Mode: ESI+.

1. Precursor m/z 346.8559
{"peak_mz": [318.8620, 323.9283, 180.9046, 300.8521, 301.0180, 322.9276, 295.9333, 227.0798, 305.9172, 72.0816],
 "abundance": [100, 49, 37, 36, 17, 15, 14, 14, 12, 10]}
Reads as inorganic or metal-containing ion. RT 81 s.

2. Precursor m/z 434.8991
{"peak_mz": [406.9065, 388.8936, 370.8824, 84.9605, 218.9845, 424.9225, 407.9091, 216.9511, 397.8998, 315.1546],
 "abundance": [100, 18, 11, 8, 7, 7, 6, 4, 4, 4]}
Reads as inorganic or metal-containing ion. RT 79 s.

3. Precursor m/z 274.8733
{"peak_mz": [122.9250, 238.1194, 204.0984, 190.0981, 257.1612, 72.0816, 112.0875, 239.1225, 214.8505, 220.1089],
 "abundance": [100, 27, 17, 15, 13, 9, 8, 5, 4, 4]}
Small ions: 72.0816 C4H10N+. RT 82 s.

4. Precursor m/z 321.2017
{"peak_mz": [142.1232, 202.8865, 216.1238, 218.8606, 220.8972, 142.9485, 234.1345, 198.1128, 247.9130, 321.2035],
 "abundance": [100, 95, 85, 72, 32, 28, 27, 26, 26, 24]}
Ion C14H29N2O6+, likely [M+H]+ of C14H28N2O6; structure open. RT 84 s.

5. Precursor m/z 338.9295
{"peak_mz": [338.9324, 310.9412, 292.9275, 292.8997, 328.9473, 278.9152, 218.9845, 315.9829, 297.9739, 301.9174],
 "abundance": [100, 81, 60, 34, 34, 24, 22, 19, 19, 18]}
Reads as inorganic or metal-containing ion. RT 80 s.

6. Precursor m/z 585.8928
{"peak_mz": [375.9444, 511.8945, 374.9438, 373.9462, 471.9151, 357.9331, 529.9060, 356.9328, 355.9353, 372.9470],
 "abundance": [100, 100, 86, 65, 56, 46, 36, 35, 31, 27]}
Reads as inorganic or metal-containing ion. RT 78 s.

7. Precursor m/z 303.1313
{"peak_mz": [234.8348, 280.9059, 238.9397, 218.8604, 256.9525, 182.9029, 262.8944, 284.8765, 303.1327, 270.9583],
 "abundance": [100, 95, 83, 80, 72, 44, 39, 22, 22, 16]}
Unknown. RT 80 s.

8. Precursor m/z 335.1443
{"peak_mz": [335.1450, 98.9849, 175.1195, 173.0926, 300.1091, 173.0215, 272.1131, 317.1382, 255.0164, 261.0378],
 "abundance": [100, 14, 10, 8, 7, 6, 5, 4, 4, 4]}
Tentative composition C13H23N2O8+. Another ion of the same compound would help confirm this. RT 88 s.

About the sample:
Source given for the study: cereal vinegar sediment (food)
Acquired on: Q Exactive HF-X
Material: cereal vinegar sediment
Method: positive mode, HSS T3, Q Exactive HF-X
Extract: 80% methanol
Project: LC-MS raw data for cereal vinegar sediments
